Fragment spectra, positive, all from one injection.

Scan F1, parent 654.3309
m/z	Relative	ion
57.0701	10000	C4H9+
83.0500	4531	C5H7O+
89.0591	2261
91.0532	1260	C7H7+
141.0683	1825	C4H14O3P+
147.1164	5664	C11H15+
148.1196	2004
181.0241	1382
227.0450	1750	C10H12O4P+
337.0239	8462
-> Likely formula C33H50O8P2 ([M+NH4]+, ion C33H54NO8P2+). Eluted at 822 s.
Structure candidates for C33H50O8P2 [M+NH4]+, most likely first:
CC(C)(C)c1ccc(OP2(=O)OCC3(CO2)COP(=O)(Oc2ccc(C(C)(C)C)cc2C(C)(C)C)OC3)c(C(C)(C)C)c1 (0.41)
other (0.59)

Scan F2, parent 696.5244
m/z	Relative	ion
89.0587	4070	C4H9O2+
90.9749	891
133.0840	1010
149.1306	947
202.1421	975
207.1734	1000	C14H23O+
215.0546	959	C9H11O6+
309.2768	10000	C20H37O2+
310.2822	1892
659.2826	3918
-> Best ion formula, uncertain: C36H74NO11+. Eluted at 822 s.
Structure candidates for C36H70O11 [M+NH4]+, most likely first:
CCCCCCCCC=CCCCCCCCC(=O)OCCOCCOCCOCCOCCOCCOCCOCCOCCO (0.13)
other (0.87)

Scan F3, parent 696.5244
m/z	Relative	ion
67.0547	5044	C5H7+
68.0567	3372
69.0696	5415	C5H9+
81.0692	2676	C6H9+
95.0855	5239	C7H11+
179.1053	2578	C11H15O2+
206.1246	2612
309.2787	10000	C20H37O2+
310.2847	3989
638.4686	2588
-> Likely formula C36H70O11 ([M+NH4]+, ion C36H74NO11+). Eluted at 822 s.
Structure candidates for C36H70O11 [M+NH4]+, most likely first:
CCCCCCCCC=CCCCCCCCC(=O)OCCOCCOCCOCCOCCOCCOCCOCCOCCO (0.38)
CCCCCCCCCCCCC(CCCCCCCCCC)CC1(O)OC(CO)C(OC2OC(CO)C(O)C(O)C2O)C(O)C1O (0.05)
other (0.57)

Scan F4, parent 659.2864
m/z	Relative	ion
90.9754	320
104.1075	277
281.0222	483
301.2118	1022	C18H30NaO2+
399.0505	217	C18H18NaO5P2+
526.9150	158
563.3298	188
575.3154	205
619.4029	415
659.2862	10000	C33H50NaO8P2+ (precursor)
-> Best ion formula, uncertain: C33H50NaO8P2+. This ion alone may not settle the call. Eluted at 823 s.

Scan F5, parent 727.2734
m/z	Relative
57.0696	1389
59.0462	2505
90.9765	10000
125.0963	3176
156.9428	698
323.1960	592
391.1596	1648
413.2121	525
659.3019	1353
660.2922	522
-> By mass alone: 125.0963 C8H13O+, 57.0696 C4H9+. Eluted at 823 s.

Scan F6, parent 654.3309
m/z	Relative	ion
107.0803	638
133.0877	618
177.1137	729
488.2744	565
581.2405	1980	C29H43O8P2+ (C4H11N lost)
582.2412	517
637.3021	10000	C33H51O8P2+ (NH3 lost)
637.4779	719
638.3069	4365
639.3035	925
-> Likely formula C33H50O8P2 ([M+NH4]+, ion C33H54NO8P2+). This scan alone may not settle the call. Eluted at 823 s.
Structure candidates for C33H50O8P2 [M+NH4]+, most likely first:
CC(C)(C)c1ccc(OP2(=O)OCC3(CO2)COP(=O)(Oc2ccc(C(C)(C)C)cc2C(C)(C)C)OC3)c(C(C)(C)C)c1 (0.29)
other (0.71)

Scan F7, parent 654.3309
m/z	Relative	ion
57.0700	1869	C4H9+
59.0481	1565	C3H7O+
89.0590	1442
337.0220	3647	C11H15O8P2+
393.0847	3171	C15H23O8P2+
469.1174	1514	C21H27O8P2+
525.1753	2715
526.1881	2122	C25H36O8P2+•
581.2402	10000	C29H43O8P2+ (C4H11N lost)
582.2421	4133
-> Likely formula C33H50O8P2 ([M+NH4]+, ion C33H54NO8P2+). Eluted at 823 s.
Structure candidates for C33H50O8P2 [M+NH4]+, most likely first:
CC(C)(C)c1ccc(OP2(=O)OCC3(CO2)COP(=O)(Oc2ccc(C(C)(C)C)cc2C(C)(C)C)OC3)c(C(C)(C)C)c1 (0.46)
other (0.54)

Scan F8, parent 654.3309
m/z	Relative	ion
57.0699	10000	C4H9+
83.0475	2986
85.0530	1968
141.0696	1960	C11H9+
147.1165	2067	C11H15+
163.0150	3074	C5H8O4P+
337.0234	6777	C11H15O8P2+
338.0247	1865
393.0841	2600	C15H23O8P2+
394.0921	2137	C15H24O8P2+•
-> Likely formula C33H50O8P2 ([M+NH4]+, ion C33H54NO8P2+). Eluted at 823 s.
Structure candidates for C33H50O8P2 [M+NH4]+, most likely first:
CC(C)(C)c1ccc(OP2(=O)OCC3(CO2)COP(=O)(Oc2ccc(C(C)(C)C)cc2C(C)(C)C)OC3)c(C(C)(C)C)c1 (0.41)
other (0.59)

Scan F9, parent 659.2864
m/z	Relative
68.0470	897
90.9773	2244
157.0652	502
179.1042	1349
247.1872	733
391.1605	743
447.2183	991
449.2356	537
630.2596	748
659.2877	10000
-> Best ion formula, uncertain: C33H50NaO8P2+. This ion alone may not settle the call. Eluted at 824 s.

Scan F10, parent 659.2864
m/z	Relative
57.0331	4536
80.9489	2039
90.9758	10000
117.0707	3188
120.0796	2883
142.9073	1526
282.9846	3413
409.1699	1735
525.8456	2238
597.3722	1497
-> By mass alone: 117.0707 C9H9+, 57.0331 C3H5O+. Eluted at 824 s.

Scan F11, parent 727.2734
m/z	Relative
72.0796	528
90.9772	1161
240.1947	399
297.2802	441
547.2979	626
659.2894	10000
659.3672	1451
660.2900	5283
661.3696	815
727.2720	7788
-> Candidate ion formulas, none certain: C39H49N2NaO4PS2+ (64% of fragment height). Eluted at 825 s.

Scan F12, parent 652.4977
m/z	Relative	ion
133.0857	2141
309.2785	10000	C20H37O2+
310.2824	1556
581.2425	1646
635.4709	2277	C34H67O10+ (NH3 lost)
636.4782	931
637.3009	6108
637.4606	865
638.3026	1003
652.4954	1708	C34H70NO10+ (precursor)
-> Likely formula C34H66O10 ([M+NH4]+, ion C34H70NO10+). This scan alone may not settle the call. Eluted at 825 s.
Structure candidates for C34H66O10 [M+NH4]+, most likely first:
CCCCCCCCC=CCCCCCCCC(=O)OCCOCCOCCOCCOCCOCCOCCOCCO (0.47)
other (0.53)

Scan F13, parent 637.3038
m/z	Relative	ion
57.0703	5171	C4H9+
147.1153	3506
239.0448	2080	C4H17O7P2+
337.0233	10000	C11H15O8P2+
393.0854	6895	C15H23O8P2+
469.1118	1647
525.1757	6743
526.1813	2537
581.2418	5649	C29H43O8P2+ (C4H8 lost)
582.2419	2854
-> Best ion formula, uncertain: C33H51O8P2+. Eluted at 826 s.

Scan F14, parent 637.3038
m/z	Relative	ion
57.0700	10000	C4H9+
83.0481	4707	C5H7O+
105.0689	1249	C8H9+
119.0845	1100	C9H11+
131.0849	915	C10H11+
147.1156	1885	C11H15+
163.0154	1791
175.0164	1072
337.0225	3225
338.0240	1124
-> Tentatively Neomycin, NCC1OC(OC2C(CO)OC(OC3C(O)C(N)CC(N)C3OC3OC(CN)C(O)C(O)C3N)C2O)C(N)C(O)C1O or a related isomer (C23H46N6O13, [M+Na]+). This scan alone may not settle the call. Eluted at 826 s.
Structure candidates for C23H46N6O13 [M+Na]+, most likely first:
Neomycin, NCC1OC(OC2C(CO)OC(OC3C(O)C(N)CC(N)C3OC3OC(CN)C(O)C(O)C3N)C2O)C(N)C(O)C1O (0.53)
other (0.47)

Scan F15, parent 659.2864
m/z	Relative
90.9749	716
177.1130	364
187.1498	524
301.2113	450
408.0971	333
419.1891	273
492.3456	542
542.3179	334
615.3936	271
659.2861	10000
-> Best ion formula, uncertain: C33H50NaO8P2+. This ion alone may not settle the call. Eluted at 826 s.

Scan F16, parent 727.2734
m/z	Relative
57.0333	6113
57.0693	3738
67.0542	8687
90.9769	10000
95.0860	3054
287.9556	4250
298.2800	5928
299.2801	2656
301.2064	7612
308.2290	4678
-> By mass alone: 95.0860 C7H11+, 67.0542 C5H7+, 57.0693 C4H9+, 57.0333 C3H5O+. Eluted at 826 s.

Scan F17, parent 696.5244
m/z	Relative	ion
89.0598	2566	C4H9O2+
133.0837	2288
177.1105	1279
309.2776	10000	C20H37O2+
310.2798	3445
310.3069	952
441.3601	1533
659.2874	1298
679.4964	1942	C36H71O11+ (NH3 lost)
696.5209	6079	C36H74NO11+ (precursor)
-> Likely formula C36H70O11 ([M+NH4]+, ion C36H74NO11+). This scan alone may not settle the call. Eluted at 827 s.
Structure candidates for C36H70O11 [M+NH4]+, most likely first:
CCCCCCCCC=CCCCCCCCC(=O)OCCOCCOCCOCCOCCOCCOCCOCCOCCO (0.33)
other (0.67)

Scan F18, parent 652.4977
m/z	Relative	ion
133.0852	1936
309.2778	10000	C20H37O2+
310.2822	1235
400.7890	931
581.2388	908
635.4731	1038	C34H67O10+ (NH3 lost)
636.4771	844
637.3051	2451
638.3053	3076
639.5048	845
-> Tentatively CCCCCCCCC=CCCCCCCCC(=O)OCCOCCOCCOCCOCCOCCOCCOCCO or a related isomer (C34H66O10, [M+NH4]+). Class: Fatty Acyls. This scan alone may not settle the call. Eluted at 827 s.
Structure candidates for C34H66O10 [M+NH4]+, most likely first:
CCCCCCCCC=CCCCCCCCC(=O)OCCOCCOCCOCCOCCOCCOCCOCCO (0.51)
other (0.49)

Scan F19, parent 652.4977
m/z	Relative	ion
55.0538	895	C4H7+
89.0588	2800
133.0840	772
141.0911	1512	C8H13O2+
158.9659	717
309.2775	10000	C20H37O2+
310.2804	3086
393.0836	741
525.1782	1299
581.2374	2681
-> Best ion formula, uncertain: C34H70NO10+. Eluted at 827 s.

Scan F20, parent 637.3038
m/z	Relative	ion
62.0596	1068	C2H8NO+
83.0483	650	C5H7O+
115.0516	928
277.2131	455
525.1797	712
526.1798	680
581.2398	7153	C19H38N6NaO13+ (C4H8 lost)
582.2449	1918
583.2432	504
637.3022	10000	C23H46N6NaO13+ (precursor)
-> Best ion formula, uncertain: C23H46N6NaO13+. This scan alone may not settle the call. Eluted at 827 s.

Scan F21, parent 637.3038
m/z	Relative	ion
57.0701	5703	C4H9+
83.0478	2585
147.1165	2949	C11H15+
295.1077	3074
337.0237	10000
393.0833	5737	C15H23O8P2+
469.1210	2263
525.1806	8740	C25H35O8P2+
526.1829	2722
581.2421	6123	C29H43O8P2+ (C4H8 lost)
-> Best ion formula, uncertain: C33H51O8P2+. Eluted at 828 s.
Structure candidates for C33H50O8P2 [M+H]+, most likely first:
CC(C)(C)c1ccc(OP2(=O)OCC3(CO2)COP(=O)(Oc2ccc(C(C)(C)C)cc2C(C)(C)C)OC3)c(C(C)(C)C)c1 (0.43)
other (0.57)

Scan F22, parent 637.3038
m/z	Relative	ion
57.0705	10000	C4H9+
83.0479	3721
91.0537	1071	C7H7+
129.0692	863	C10H9+
133.1006	1001	C10H13+
141.0690	1172	C11H9+
147.1175	2759	C11H15+
175.0123	1052
239.0472	1886
337.0227	6064
-> [M+Na]+ of C23H46N6O13; probably Neomycin, NCC1OC(OC2C(CO)OC(OC3C(O)C(N)CC(N)C3OC3OC(CN)C(O)C(O)C3N)C2O)C(N)C(O)C1O or a near isomer. This scan alone may not settle the call. Eluted at 828 s.
Structure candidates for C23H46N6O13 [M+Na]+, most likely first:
Neomycin, NCC1OC(OC2C(CO)OC(OC3C(O)C(N)CC(N)C3OC3OC(CN)C(O)C(O)C3N)C2O)C(N)C(O)C1O (0.38)
other (0.62)

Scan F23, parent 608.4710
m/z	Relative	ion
55.0535	4402	C4H7+
57.0204	4268
57.0701	3953	C4H9+
83.0857	2856	C6H11+
93.0678	2236
95.0860	2423	C7H11+
107.0860	3979	C8H11+
123.0808	5698	C8H11O+
309.2749	10000
310.2835	6084
-> Composition C32H66NO9+; not identified further. This scan alone may not settle the call. Eluted at 828 s.

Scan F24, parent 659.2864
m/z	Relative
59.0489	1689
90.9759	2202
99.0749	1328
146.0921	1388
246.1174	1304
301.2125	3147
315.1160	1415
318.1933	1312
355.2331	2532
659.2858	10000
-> Best ion formula, uncertain: C33H50NaO8P2+. This ion alone may not settle the call. Eluted at 828 s.

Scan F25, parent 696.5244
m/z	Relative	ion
133.0845	1656
177.1134	1223
265.1590	915	C19H21O+
309.2782	10000	C20H37O2+
310.2799	1147
441.1211	654
441.3019	709
442.3588	704
679.4938	1306	C36H71O11+ (NH3 lost)
696.5179	2581	C36H74NO11+ (precursor)
-> Likely formula C36H70O11 ([M+NH4]+, ion C36H74NO11+). This scan alone may not settle the call. Eluted at 828 s.
Structure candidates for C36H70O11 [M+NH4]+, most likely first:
CCCCCCCCC=CCCCCCCCC(=O)OCCOCCOCCOCCOCCOCCOCCOCCOCCO (0.33)
other (0.67)

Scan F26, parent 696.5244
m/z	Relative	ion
85.0999	1069
89.0589	3027	C4H9O2+
97.1003	824	C7H13+
98.0675	670
120.0873	1252
309.2773	10000	C20H37O2+
310.2836	3252
382.1465	1493
406.3725	1036
441.1566	667
-> Best ion formula, uncertain: C36H74NO11+. Eluted at 828 s.
Structure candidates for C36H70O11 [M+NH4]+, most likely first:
CCCCCCCCC=CCCCCCCCC(=O)OCCOCCOCCOCCOCCOCCOCCOCCOCCO (0.13)
other (0.87)

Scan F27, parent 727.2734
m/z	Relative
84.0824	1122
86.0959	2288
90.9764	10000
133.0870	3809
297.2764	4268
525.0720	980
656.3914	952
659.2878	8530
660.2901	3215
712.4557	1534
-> By mass alone: 86.0959 C5H12N+. Commonly read as 86.0959 (leucine or isoleucine immonium), though other structures fit. Eluted at 829 s.

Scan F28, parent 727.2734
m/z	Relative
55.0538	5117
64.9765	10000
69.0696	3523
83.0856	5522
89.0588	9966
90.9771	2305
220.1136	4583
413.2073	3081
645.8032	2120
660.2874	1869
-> By mass alone: 89.0588 C4H9O2+, 83.0856 C6H11+, 69.0696 C5H9+, 55.0538 C4H7+. Commonly read as 89.0588 (polyethylene glycol unit), though other structures fit. Eluted at 829 s.

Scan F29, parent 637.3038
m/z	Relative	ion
57.0695	824	C4H9+
133.0992	688
362.2701	734
460.3379	552
525.1776	793	C15H30N6NaO13+
581.2400	5801	C19H38N6NaO13+ (C4H8 lost)
582.2427	2108
583.2518	717	C19H40N6NaO13+ (C4H6 lost)
605.4005	530
637.3036	10000	C23H46N6NaO13+ (precursor)
-> Best ion formula, uncertain: C23H46N6NaO13+. This scan alone may not settle the call. Eluted at 829 s.

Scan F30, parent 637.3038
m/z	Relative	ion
57.0694	10000	C4H9+
83.0489	7417	C5H7O+
91.0529	2390
141.0690	1530	C11H9+
147.1161	1836	C11H15+
163.0123	1417
239.0417	1863
243.0790	1031
337.0222	4800
338.0250	1448
-> [M+Na]+ of C23H46N6O13; probably Neomycin, NCC1OC(OC2C(CO)OC(OC3C(O)C(N)CC(N)C3OC3OC(CN)C(O)C(O)C3N)C2O)C(N)C(O)C1O or a near isomer. This scan alone may not settle the call. Eluted at 829 s.
Structure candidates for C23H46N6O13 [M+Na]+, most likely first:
Neomycin, NCC1OC(OC2C(CO)OC(OC3C(O)C(N)CC(N)C3OC3OC(CN)C(O)C(O)C3N)C2O)C(N)C(O)C1O (0.44)
other (0.56)

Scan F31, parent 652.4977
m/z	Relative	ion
89.0590	2527
117.0904	917	C6H13O2+
133.0877	841
256.0571	743
287.1580	824
309.2765	10000	C20H37O2+
310.2804	7935
335.3351	1133
393.0870	936
525.1777	1220
-> Tentatively CCCCCCCCC=CCCCCCCCC(=O)OCCOCCOCCOCCOCCOCCOCCOCCO or a related isomer (C34H66O10, [M+NH4]+). Class: Fatty Acyls. This scan alone may not settle the call. Eluted at 830 s.
Structure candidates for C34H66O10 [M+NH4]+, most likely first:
CCCCCCCCC=CCCCCCCCC(=O)OCCOCCOCCOCCOCCOCCOCCOCCO (0.53)
other (0.47)

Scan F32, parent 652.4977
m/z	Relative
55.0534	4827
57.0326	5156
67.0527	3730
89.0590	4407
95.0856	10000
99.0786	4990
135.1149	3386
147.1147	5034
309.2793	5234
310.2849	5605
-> Composition C34H70NO10+; not identified further. This scan alone may not settle the call. Eluted at 830 s.

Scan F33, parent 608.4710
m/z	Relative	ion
89.0586	944
170.0008	1017
184.0148	427
309.2785	10000	C20H37O2+
310.2808	2849
311.1595	486
503.3902	419
543.1516	549
591.4429	1431	C32H63O9+ (NH3 lost)
592.4460	487
-> Likely formula C32H62O9 ([M+NH4]+, ion C32H66NO9+). This scan alone may not settle the call. Eluted at 830 s.
Structure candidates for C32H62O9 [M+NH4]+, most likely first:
CCCCCCCCC=CCCCCCCCC(=O)OCCOCCOCCOCCOCCOCCOCCO (in silico) (0.12)
other (0.88)

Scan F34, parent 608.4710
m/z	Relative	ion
55.0532	1858	C4H7+
87.0423	1304
89.0592	3113
133.0867	1351
135.1156	875
142.9689	999
152.0814	1210
183.0078	721
309.2778	10000	C20H37O2+
312.1664	831	C12H26NO8+
-> Likely formula C32H62O9 ([M+NH4]+, ion C32H66NO9+). This scan alone may not settle the call. Eluted at 830 s.
Structure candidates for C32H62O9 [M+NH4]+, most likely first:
CCCCCCCCC=CCCCCCCCC(=O)OCCOCCOCCOCCOCCOCCOCCO (in silico) (0.12)
other (0.88)

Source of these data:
Organisms in the study include: Tolypocladium inflatum, Tolypocladium geodes, Tolypocladium cylindrosporum, Tolypocladium tundrense
Acquired on: 6545 Q-TOF LC/MS
Preparation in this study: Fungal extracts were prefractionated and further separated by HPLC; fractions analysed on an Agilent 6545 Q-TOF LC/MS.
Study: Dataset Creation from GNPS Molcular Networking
